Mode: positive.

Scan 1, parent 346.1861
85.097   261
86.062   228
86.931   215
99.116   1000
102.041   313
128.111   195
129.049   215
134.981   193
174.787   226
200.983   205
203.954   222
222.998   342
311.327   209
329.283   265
Ion formula probably C16H28NO7+. Much of the strong signal is not assigned to this ion. tR 57.8 min.

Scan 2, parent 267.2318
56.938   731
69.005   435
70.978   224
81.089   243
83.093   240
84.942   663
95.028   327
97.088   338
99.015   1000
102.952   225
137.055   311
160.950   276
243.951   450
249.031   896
Ion formula probably C17H31O2+. Much of the strong signal is not assigned to this ion. tR 57.8 min.

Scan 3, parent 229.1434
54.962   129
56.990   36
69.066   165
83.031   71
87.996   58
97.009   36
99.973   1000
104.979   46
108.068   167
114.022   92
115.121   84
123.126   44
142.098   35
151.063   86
Ion formula probably C12H21O4+. This ion alone may not settle the call. Much of the strong signal is not assigned to this ion. tR 57.8 min.

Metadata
Sample origin: Homo sapiens
Acquired on: Orbitrap Eclipse
Preparation in this study: NIST SRM 1950 plasma lipid extract, capillary nanoLC, nanoelectrospray, Orbitrap Eclipse; data-dependent MS/MS acquired in Orbitrap or linear ion trap.
Sample: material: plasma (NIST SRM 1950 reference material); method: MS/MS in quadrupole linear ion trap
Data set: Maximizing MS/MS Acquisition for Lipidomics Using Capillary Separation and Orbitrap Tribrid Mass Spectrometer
